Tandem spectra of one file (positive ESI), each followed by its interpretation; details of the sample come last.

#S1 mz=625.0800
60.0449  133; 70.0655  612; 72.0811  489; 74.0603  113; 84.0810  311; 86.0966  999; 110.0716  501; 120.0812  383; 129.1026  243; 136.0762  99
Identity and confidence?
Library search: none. No confident formula. Small ions: 136.0762 C8H10NO+, 129.1026 C6H13N2O+, 120.0812 C8H10N+, 110.0716 C5H8N3+, 86.0966 C5H12N+, 84.0810 C5H10N+, 74.0603 C3H8NO+, 72.0811 C4H10N+, 70.0655 C4H8N+, 60.0449 C2H6NO+. Eluted at 3.7 min.

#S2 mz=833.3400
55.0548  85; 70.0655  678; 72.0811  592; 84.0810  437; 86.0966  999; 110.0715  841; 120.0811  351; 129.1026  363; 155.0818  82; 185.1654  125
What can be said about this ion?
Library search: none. No confident formula. Small ions: 155.0818 C7H11N2O2+, 129.1026 C6H13N2O+, 120.0811 C8H10N+, 110.0715 C5H8N3+, 86.0966 C5H12N+, 84.0810 C5H10N+, 72.0811 C4H10N+, 70.0655 C4H8N+, 55.0548 C4H7+. Eluted at 3.7 min.

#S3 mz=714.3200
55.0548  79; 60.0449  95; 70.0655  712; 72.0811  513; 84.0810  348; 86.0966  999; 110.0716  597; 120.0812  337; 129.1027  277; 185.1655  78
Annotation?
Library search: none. Tentative formulas, best first: C31H48N5O14+, score 0.13. Small ions: 129.1027 C6H13N2O+, 120.0812 C8H10N+, 110.0716 C5H8N3+, 86.0966 C5H12N+, 84.0810 C5H10N+, 72.0811 C4H10N+, 70.0655 C4H8N+, 60.0449 C2H6NO+, 55.0548 C4H7+. Eluted at 3.7 min.

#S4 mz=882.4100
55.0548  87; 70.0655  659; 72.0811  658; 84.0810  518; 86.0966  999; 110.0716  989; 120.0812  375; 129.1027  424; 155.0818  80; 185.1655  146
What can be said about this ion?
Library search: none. No confident formula. Small ions: 155.0818 C7H11N2O2+, 129.1027 C6H13N2O+, 120.0812 C8H10N+, 110.0716 C5H8N3+, 86.0966 C5H12N+, 84.0810 C5H10N+, 72.0811 C4H10N+, 70.0655 C4H8N+, 55.0548 C4H7+. Eluted at 3.7 min.

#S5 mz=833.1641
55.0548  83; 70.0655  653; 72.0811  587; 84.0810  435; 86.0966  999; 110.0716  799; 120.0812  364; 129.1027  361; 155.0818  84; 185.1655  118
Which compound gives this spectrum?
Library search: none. No confident formula. Small ions: 155.0818 C7H11N2O2+, 129.1027 C6H13N2O+, 120.0812 C8H10N+, 110.0716 C5H8N3+, 86.0966 C5H12N+, 84.0810 C5H10N+, 72.0811 C4H10N+, 70.0655 C4H8N+, 55.0548 C4H7+. Eluted at 3.9 min.

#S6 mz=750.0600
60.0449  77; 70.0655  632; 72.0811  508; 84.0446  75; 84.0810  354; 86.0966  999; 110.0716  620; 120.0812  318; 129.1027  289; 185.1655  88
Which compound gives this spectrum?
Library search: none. No confident formula. Small ions: 129.1027 C6H13N2O+, 120.0812 C8H10N+, 110.0716 C5H8N3+, 86.0966 C5H12N+, 84.0810 C5H10N+, 84.0446 C4H6NO+, 72.0811 C4H10N+, 70.0655 C4H8N+, 60.0449 C2H6NO+. Eluted at 3.9 min.

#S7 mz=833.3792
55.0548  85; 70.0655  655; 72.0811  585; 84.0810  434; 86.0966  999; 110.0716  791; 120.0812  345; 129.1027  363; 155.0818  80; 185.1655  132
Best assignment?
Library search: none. No confident formula. Small ions: 155.0818 C7H11N2O2+, 129.1027 C6H13N2O+, 120.0812 C8H10N+, 110.0716 C5H8N3+, 86.0966 C5H12N+, 84.0810 C5H10N+, 72.0811 C4H10N+, 70.0655 C4H8N+, 55.0548 C4H7+. Eluted at 3.9 min.

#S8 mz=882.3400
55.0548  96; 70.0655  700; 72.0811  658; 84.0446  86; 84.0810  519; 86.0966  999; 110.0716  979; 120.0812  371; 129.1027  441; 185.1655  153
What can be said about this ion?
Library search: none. No confident formula. Small ions: 129.1027 C6H13N2O+, 120.0812 C8H10N+, 110.0716 C5H8N3+, 86.0966 C5H12N+, 84.0810 C5H10N+, 84.0446 C4H6NO+, 72.0811 C4H10N+, 70.0655 C4H8N+, 55.0548 C4H7+. Eluted at 3.9 min.

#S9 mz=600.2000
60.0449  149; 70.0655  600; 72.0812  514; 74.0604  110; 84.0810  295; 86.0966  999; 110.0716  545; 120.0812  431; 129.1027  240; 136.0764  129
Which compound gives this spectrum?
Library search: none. Tentative formulas, best first: C20H34N5O16+, score 0.24. Small ions: 136.0764 C8H10NO+, 129.1027 C6H13N2O+, 120.0812 C8H10N+, 110.0716 C5H8N3+, 86.0966 C5H12N+, 84.0810 C5H10N+, 74.0604 C3H8NO+, 72.0812 C4H10N+, 70.0655 C4H8N+, 60.0449 C2H6NO+. Eluted at 3.9 min.

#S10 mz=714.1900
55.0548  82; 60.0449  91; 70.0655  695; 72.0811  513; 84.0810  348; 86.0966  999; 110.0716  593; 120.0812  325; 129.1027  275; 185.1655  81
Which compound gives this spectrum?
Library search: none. No confident formula. Small ions: 129.1027 C6H13N2O+, 120.0812 C8H10N+, 110.0716 C5H8N3+, 86.0966 C5H12N+, 84.0810 C5H10N+, 72.0811 C4H10N+, 70.0655 C4H8N+, 60.0449 C2H6NO+, 55.0548 C4H7+. Eluted at 3.9 min.

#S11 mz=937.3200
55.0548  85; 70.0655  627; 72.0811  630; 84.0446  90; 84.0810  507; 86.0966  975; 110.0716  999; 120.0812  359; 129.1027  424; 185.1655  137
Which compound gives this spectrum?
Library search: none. No confident formula. Small ions: 129.1027 C6H13N2O+, 120.0812 C8H10N+, 110.0716 C5H8N3+, 86.0966 C5H12N+, 84.0810 C5H10N+, 84.0446 C4H6NO+, 72.0811 C4H10N+, 70.0655 C4H8N+, 55.0548 C4H7+. Eluted at 4.0 min.

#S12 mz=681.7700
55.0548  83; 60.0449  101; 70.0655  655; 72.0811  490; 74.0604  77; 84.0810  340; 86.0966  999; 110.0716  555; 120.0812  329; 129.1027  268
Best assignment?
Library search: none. No confident formula. Small ions: 129.1027 C6H13N2O+, 120.0812 C8H10N+, 110.0716 C5H8N3+, 86.0966 C5H12N+, 84.0810 C5H10N+, 74.0604 C3H8NO+, 72.0811 C4H10N+, 70.0655 C4H8N+, 60.0449 C2H6NO+, 55.0548 C4H7+. Eluted at 4.1 min.

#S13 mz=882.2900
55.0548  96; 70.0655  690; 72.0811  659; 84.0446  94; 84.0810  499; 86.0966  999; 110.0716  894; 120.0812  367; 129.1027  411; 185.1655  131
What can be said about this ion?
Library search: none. No confident formula. Small ions: 129.1027 C6H13N2O+, 120.0812 C8H10N+, 110.0716 C5H8N3+, 86.0966 C5H12N+, 84.0810 C5H10N+, 84.0446 C4H6NO+, 72.0811 C4H10N+, 70.0655 C4H8N+, 55.0548 C4H7+. Eluted at 4.1 min.

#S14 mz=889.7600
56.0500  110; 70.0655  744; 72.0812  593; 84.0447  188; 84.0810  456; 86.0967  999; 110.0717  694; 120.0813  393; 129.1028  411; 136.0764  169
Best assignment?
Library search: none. No confident formula. Small ions: 136.0764 C8H10NO+, 129.1028 C6H13N2O+, 120.0813 C8H10N+, 110.0717 C5H8N3+, 86.0967 C5H12N+, 84.0810 C5H10N+, 84.0447 C4H6NO+, 72.0812 C4H10N+, 70.0655 C4H8N+, 56.0500 C3H6N+. Eluted at 4.2 min.

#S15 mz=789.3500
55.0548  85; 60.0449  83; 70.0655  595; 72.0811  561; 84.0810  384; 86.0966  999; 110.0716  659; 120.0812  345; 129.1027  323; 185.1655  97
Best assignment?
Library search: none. No confident formula. Small ions: 129.1027 C6H13N2O+, 120.0812 C8H10N+, 110.0716 C5H8N3+, 86.0966 C5H12N+, 84.0810 C5H10N+, 72.0811 C4H10N+, 70.0655 C4H8N+, 60.0449 C2H6NO+, 55.0548 C4H7+. Eluted at 4.2 min.

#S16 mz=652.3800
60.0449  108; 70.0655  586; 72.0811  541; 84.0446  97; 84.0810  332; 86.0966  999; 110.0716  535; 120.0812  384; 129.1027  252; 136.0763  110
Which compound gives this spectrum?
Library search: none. Tentative formulas, best first: C33H54N3O10+, score 0.11. Small ions: 136.0763 C8H10NO+, 129.1027 C6H13N2O+, 120.0812 C8H10N+, 110.0716 C5H8N3+, 86.0966 C5H12N+, 84.0810 C5H10N+, 84.0446 C4H6NO+, 72.0811 C4H10N+, 70.0655 C4H8N+, 60.0449 C2H6NO+. Eluted at 4.3 min.

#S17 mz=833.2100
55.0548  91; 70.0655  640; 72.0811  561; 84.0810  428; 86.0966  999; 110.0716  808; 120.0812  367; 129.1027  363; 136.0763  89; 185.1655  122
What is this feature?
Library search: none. No confident formula. Small ions: 136.0763 C8H10NO+, 129.1027 C6H13N2O+, 120.0812 C8H10N+, 110.0716 C5H8N3+, 86.0966 C5H12N+, 84.0810 C5H10N+, 72.0811 C4H10N+, 70.0655 C4H8N+, 55.0548 C4H7+. Eluted at 4.4 min.

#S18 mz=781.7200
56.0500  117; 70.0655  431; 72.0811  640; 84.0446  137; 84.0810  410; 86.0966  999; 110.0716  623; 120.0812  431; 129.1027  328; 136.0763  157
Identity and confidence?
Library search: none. No confident formula. Small ions: 136.0763 C8H10NO+, 129.1027 C6H13N2O+, 120.0812 C8H10N+, 110.0716 C5H8N3+, 86.0966 C5H12N+, 84.0810 C5H10N+, 84.0446 C4H6NO+, 72.0811 C4H10N+, 70.0655 C4H8N+, 56.0500 C3H6N+. Eluted at 4.5 min.

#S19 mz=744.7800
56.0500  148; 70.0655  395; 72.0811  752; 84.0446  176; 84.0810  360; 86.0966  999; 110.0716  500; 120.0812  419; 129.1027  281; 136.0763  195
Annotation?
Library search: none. No confident formula. Small ions: 136.0763 C8H10NO+, 129.1027 C6H13N2O+, 120.0812 C8H10N+, 110.0716 C5H8N3+, 86.0966 C5H12N+, 84.0810 C5H10N+, 84.0446 C4H6NO+, 72.0811 C4H10N+, 70.0655 C4H8N+, 56.0500 C3H6N+. Eluted at 4.5 min.

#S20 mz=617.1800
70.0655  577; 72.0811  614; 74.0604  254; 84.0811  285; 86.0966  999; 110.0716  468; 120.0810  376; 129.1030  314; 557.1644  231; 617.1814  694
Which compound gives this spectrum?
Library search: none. No confident formula. Small ions: 129.1030 C6H13N2O+, 120.0810 C8H10N+, 110.0716 C5H8N3+, 86.0966 C5H12N+, 84.0811 C5H10N+, 74.0604 C3H8NO+, 72.0811 C4H10N+, 70.0655 C4H8N+. Eluted at 4.6 min.

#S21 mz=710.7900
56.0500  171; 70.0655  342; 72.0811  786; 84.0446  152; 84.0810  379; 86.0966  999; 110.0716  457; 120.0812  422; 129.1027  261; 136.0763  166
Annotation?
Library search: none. No confident formula. Small ions: 136.0763 C8H10NO+, 129.1027 C6H13N2O+, 120.0812 C8H10N+, 110.0716 C5H8N3+, 86.0966 C5H12N+, 84.0810 C5H10N+, 84.0446 C4H6NO+, 72.0811 C4H10N+, 70.0655 C4H8N+, 56.0500 C3H6N+. Eluted at 4.6 min.

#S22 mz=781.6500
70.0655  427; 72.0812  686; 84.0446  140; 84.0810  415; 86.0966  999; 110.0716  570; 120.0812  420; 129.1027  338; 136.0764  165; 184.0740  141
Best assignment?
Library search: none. No confident formula. Small ions: 136.0764 C8H10NO+, 129.1027 C6H13N2O+, 120.0812 C8H10N+, 110.0716 C5H8N3+, 86.0966 C5H12N+, 84.0810 C5H10N+, 84.0446 C4H6NO+, 72.0812 C4H10N+, 70.0655 C4H8N+. Eluted at 4.7 min.

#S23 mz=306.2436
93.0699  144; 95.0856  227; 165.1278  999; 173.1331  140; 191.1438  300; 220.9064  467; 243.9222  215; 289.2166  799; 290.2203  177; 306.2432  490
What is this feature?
Ion formula probably C19H32NO2+. Confidence 0.90. Eluted at 4.8 min.
Peaks:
306.2432 precursor
289.2166 C19H29O2+ (NH3 lost)
191.1438 C13H19O+ (C6H13NO lost)
173.1331 C13H17+ (C6H15NO2 lost)
165.1278 C11H17O+ (C8H15NO lost)
95.0856 C7H11+
93.0699 C7H9+

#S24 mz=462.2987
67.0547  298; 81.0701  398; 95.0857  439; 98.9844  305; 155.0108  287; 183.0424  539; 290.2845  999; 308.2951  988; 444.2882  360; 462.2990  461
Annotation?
Probably LPE O-18:3, C23H44NO6P, as [M+H]+. Confidence 0.84. Eluted at 5.1 min.
Peaks:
462.2990 precursor
444.2882 C23H43NO5P+ (H2O lost)
308.2951 C20H38NO+ (C3H7O5P lost)
290.2845 C20H36N+ (C3H9O6P lost)
183.0424 C5H12O5P+
155.0108 C3H8O5P+
98.9844 H4O4P+
95.0857 C7H11+
81.0701 C6H9+
67.0547 C5H7+

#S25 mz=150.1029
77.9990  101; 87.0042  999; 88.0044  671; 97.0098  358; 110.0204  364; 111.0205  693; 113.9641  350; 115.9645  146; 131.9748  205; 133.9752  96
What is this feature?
Ion formula probably C8H12N3+. This spectrum alone may not be enough to confirm it. Some main peaks are unassigned, so the spectrum may be mixed. Eluted at 5.1 min.

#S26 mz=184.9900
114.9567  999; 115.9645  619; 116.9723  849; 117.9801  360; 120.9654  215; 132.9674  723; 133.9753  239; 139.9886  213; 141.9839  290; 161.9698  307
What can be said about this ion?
Reads as inorganic or metal-containing ion. Confidence 0.80. Eluted at 5.1 min.

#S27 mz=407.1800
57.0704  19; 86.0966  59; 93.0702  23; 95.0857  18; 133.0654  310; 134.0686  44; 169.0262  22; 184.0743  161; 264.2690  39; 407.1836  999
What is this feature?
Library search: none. No confident formula. Small ions: 95.0857 C7H11+, 93.0702 C7H9+, 86.0966 C5H12N+, 57.0704 C4H9+. Eluted at 5.2 min.

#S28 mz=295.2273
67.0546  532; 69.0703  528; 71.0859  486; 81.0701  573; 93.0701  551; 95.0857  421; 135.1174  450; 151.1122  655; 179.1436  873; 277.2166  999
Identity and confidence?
Tentatively the lipid FA 18:3;O (C18H30O3, [M+H]+). Confidence 0.55. Eluted at 5.3 min.
Peaks:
277.2166 C18H29O2+ (H2O lost)
179.1436 C12H19O+ (C6H12O2 lost)
151.1122 C10H15O+ (C8H16O2 lost)
135.1174 C10H15+ (C8H16O3 lost)
95.0857 C7H11+
93.0701 C7H9+
81.0701 C6H9+
71.0859 C5H11+
69.0703 C5H9+
67.0546 C5H7+

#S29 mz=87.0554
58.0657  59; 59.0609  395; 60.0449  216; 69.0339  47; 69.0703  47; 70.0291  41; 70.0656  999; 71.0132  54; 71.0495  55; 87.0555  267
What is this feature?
Likely formula C3H6N2O ([M+H]+, ion C3H7N2O+). Eluted at 5.3 min.

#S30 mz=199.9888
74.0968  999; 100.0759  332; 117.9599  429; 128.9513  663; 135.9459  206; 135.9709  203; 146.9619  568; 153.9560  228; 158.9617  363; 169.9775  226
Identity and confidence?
Reads as inorganic or metal-containing ion. Confidence 0.80. Eluted at 5.4 min.

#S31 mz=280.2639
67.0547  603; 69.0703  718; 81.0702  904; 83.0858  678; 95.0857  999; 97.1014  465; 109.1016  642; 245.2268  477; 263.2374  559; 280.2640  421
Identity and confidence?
Tentatively the lipid FA 18:2 amide (C18H33NO, [M+H]+). Confidence 0.66. Eluted at 5.5 min.
Peaks:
280.2640 precursor
263.2374 C18H31O+ (NH3 lost)
245.2268 C18H29+ (H2O + NH3 lost)
109.1016 C8H13+ (C10H21NO lost)
97.1014 C7H13+ (C11H21NO lost)
95.0857 C7H11+ (C11H23NO lost)
83.0858 C6H11+ (C12H23NO lost)
81.0702 C6H9+ (C12H25NO lost)
69.0703 C5H9+
67.0547 C5H7+

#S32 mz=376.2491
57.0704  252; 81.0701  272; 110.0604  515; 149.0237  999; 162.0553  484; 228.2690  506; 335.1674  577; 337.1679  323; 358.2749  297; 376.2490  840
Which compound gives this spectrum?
Ion formula probably C22H34NO4+. Confidence 0.54. Eluted at 5.6 min.
Peaks:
376.2490 precursor
162.0553 C9H8NO2+
149.0237 C8H5O3+
110.0604 C6H8NO+
81.0701 C6H9+
57.0704 C4H9+

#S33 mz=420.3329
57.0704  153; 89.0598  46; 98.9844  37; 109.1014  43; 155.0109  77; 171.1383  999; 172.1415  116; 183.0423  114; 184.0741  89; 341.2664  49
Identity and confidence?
[M+NH4]+ of C22H42O6, probably Triethylene glycol bis(2-ethylhexanoate), CCCCC(CC)C(=O)OCCOCCOCCOC(=O)C(CC)CCCC. Confidence 0.82. Eluted at 5.7 min.
Peaks:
171.1383 C10H19O2+ (piece *CCOC(=O)C(CC)CCCC)
109.1014 C8H13+
57.0704 C4H9+ (piece *CCCC)
Structure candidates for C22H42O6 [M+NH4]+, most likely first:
Triethylene glycol bis(2-ethylhexanoate), CCCCC(CC)C(=O)OCCOCCOCCOC(=O)C(CC)CCCC: 82%
not listed: 18%

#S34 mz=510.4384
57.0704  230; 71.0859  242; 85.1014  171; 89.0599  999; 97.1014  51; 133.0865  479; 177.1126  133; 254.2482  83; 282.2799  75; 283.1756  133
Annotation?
Tentatively CCCCCCCCCCCCCCCOCCOCCOCCOCCOCCOCCO or a related isomer (C27H56O7, [M+NH4]+). Class: Organooxygen compounds. Confidence 0.62. Eluted at 5.8 min.
Peaks:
283.1756 C12H27O7+
254.2482 C16H32NO+
97.1014 C7H13+
85.1014 C6H13+
71.0859 C5H11+
57.0704 C4H9+
Structure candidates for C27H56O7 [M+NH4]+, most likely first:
CCCCCCCCCCCCCCCOCCOCCOCCOCCOCCOCCO: 62%
not listed: 38%

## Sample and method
Organism: Mus musculus
Mass spectrometer: Q Exactive
Study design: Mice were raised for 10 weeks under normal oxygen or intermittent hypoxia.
Material: pulmonary artery
Project: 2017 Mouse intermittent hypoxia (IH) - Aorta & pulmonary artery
